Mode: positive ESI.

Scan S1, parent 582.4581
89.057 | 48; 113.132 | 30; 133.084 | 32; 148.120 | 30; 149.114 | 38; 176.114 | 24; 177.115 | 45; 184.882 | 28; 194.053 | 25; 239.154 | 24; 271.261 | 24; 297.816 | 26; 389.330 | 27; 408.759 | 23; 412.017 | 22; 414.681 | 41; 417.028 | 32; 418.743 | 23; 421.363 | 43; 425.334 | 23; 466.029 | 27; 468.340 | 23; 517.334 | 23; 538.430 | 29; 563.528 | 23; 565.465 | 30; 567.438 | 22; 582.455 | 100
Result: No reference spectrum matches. Formula: undetermined. Small ions: 113.132 C8H17+. Retention 500 s.

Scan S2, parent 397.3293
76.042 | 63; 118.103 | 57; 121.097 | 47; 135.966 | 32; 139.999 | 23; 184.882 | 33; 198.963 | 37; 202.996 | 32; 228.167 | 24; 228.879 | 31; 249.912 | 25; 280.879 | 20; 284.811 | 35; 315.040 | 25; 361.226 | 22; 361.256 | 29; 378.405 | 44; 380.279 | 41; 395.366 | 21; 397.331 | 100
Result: Tentative composition C24H45O4+. This scan alone may not settle the call. Much of the strong signal is not assigned to this ion. Retention 500 s.

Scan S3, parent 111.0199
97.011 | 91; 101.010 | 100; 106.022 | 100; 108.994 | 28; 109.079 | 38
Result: Tentative composition C2H8O3P+. This scan alone may not settle the call. Much of the strong signal is not assigned to this ion. Retention 504 s.

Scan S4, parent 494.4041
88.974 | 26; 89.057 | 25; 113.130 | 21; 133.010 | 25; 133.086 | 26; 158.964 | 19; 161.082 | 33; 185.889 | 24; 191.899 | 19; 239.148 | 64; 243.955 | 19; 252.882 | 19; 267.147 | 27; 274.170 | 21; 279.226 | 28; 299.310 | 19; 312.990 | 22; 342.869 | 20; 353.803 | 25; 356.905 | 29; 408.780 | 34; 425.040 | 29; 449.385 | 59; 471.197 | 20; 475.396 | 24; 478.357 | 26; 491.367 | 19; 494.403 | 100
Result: Tentative composition C26H56NO7+. The call may need more than this one scan. Much of the strong signal is not assigned to this ion. Retention 504 s.

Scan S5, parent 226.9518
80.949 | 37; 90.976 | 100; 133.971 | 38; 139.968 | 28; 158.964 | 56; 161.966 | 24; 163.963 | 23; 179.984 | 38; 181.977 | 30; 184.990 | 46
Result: Likely inorganic or metal-containing ion. This scan alone may not settle the call. Estimated probability 0.78. Retention 505 s.

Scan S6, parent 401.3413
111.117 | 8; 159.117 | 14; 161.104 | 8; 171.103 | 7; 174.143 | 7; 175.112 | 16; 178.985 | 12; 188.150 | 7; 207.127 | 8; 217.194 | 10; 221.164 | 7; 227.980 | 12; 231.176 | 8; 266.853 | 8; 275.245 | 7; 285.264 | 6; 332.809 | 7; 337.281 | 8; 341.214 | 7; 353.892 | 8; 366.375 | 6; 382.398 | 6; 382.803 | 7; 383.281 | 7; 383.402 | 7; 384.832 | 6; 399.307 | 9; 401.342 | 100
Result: Tentative composition C27H45O2+. Retention 506 s.

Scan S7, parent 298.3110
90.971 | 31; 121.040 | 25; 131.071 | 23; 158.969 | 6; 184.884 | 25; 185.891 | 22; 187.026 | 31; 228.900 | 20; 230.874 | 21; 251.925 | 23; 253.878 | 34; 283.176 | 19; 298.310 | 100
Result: Tentative composition C19H40NO+. Much of the strong signal is not assigned to this ion. Retention 512 s.

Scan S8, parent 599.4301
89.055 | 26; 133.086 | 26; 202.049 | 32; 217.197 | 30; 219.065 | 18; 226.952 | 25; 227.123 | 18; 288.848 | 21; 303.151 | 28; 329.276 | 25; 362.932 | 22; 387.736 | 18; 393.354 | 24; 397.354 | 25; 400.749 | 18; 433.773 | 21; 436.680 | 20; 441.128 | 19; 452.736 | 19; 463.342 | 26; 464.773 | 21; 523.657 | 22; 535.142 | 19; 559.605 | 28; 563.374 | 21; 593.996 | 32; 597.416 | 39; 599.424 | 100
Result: Tentative composition C35H60NaO6+. This ion alone may not settle the call. Much of the strong signal is not assigned to this ion. Retention 518 s.

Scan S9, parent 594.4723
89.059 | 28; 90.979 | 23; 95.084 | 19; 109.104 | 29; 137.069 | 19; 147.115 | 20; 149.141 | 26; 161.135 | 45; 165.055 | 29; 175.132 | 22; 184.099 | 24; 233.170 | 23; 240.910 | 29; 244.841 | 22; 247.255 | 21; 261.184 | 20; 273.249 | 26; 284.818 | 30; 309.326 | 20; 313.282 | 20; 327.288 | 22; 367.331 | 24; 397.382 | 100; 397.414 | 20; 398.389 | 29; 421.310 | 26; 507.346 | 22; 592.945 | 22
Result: Tentatively Daucosterol, CCC(CCC(C)C1CCC2C3CC=C4CC(OC5OC(CO)C(O)C(O)C5O)CCC4(C)C3CCC12C)C(C)C or a related isomer (C35H60O6, [M+NH4]+). Much of the strong signal is not assigned to this ion. Retention 518 s.

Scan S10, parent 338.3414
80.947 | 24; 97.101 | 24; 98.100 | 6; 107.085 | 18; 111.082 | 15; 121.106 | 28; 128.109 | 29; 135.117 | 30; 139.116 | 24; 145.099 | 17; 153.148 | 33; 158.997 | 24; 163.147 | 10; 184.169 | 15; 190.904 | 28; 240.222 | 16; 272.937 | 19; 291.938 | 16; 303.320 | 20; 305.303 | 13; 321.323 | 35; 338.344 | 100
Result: Tentative composition C22H44NO+. This scan alone may not settle the call. Much of the strong signal is not assigned to this ion. Retention 522 s.

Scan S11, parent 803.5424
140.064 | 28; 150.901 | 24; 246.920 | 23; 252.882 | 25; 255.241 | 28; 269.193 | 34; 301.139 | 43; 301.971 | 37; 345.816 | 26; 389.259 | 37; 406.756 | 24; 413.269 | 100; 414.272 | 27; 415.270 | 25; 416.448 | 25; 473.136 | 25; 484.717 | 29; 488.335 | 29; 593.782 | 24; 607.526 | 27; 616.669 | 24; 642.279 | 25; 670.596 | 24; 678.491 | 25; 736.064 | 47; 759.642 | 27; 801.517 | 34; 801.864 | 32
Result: Tentative composition C48H76NaO8+. Much of the strong signal is not assigned to this ion. Retention 523 s.

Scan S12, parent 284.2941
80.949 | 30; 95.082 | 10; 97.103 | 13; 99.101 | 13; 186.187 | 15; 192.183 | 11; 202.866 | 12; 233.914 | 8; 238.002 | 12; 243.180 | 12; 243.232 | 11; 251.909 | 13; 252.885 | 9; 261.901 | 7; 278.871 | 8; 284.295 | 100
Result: Tentative composition C18H38NO+. Retention 524 s.

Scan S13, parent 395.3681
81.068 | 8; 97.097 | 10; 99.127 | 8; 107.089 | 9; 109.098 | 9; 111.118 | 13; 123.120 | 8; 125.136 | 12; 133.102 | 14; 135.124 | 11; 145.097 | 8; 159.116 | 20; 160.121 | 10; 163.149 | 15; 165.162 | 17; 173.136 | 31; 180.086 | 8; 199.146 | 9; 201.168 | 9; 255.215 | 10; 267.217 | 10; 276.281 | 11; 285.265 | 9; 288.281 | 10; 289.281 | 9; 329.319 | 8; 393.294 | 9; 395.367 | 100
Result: Tentative composition C29H47+. This scan alone may not settle the call. Retention 525 s.

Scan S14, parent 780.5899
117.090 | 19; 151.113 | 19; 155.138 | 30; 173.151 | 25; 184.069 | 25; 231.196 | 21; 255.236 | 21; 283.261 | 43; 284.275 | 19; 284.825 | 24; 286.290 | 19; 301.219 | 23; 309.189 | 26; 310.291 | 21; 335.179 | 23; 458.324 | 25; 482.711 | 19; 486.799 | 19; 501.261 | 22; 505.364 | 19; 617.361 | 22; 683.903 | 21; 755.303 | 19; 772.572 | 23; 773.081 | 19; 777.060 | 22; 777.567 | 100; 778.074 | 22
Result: Tentative composition C45H83NO7P+. Retention 525 s.

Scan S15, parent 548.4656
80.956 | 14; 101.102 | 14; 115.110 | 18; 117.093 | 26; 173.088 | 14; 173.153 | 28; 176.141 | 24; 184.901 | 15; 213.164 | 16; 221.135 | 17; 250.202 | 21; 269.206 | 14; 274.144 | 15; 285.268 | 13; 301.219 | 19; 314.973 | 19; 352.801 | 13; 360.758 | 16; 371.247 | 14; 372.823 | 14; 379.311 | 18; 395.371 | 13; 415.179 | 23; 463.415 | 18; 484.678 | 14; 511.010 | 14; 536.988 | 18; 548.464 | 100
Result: The ion is C32H63NNaO4+. This ion alone may not settle the call. Much of the strong signal is not assigned to this ion. Retention 526 s.

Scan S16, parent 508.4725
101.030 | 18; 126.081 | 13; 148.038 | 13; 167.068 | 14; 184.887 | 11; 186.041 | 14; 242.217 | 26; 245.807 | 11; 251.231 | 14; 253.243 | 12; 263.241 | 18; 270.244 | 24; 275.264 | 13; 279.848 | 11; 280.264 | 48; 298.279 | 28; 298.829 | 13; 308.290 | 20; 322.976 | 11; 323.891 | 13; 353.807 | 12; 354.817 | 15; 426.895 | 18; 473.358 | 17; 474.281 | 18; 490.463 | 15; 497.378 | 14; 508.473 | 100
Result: Tentative composition C32H62NO3+. Much of the strong signal is not assigned to this ion. Retention 526 s.

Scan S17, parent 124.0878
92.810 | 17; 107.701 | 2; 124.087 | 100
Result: The ion is C6H10N3+. This scan alone may not settle the call. Retention 526 s.

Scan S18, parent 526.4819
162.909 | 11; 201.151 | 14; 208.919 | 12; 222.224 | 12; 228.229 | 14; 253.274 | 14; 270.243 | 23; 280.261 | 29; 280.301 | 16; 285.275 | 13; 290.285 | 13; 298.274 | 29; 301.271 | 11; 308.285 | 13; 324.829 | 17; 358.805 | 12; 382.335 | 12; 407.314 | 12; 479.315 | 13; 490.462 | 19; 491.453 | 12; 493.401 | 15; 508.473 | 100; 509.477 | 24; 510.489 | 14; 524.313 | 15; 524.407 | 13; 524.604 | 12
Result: The ion is C32H64NO4+. Retention 526 s.

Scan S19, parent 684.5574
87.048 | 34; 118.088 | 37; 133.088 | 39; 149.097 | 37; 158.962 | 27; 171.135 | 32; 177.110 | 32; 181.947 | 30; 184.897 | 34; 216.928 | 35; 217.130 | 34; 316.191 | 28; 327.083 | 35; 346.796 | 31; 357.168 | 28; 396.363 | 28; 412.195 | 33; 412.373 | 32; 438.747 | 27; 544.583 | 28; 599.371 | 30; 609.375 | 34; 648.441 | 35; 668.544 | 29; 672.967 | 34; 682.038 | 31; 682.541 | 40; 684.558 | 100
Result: Tentative composition C36H78NO10+. This scan alone may not settle the call. Much of the strong signal is not assigned to this ion. Retention 529 s.

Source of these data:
Species: Homo sapiens
Acquired on: maXis
Time: week 0.5
Clinical group: healthy
Material: skin swab, Foot
Method: C18 positive ESI, maXis Q-TOF
Treatment: personal products before study
Dataset: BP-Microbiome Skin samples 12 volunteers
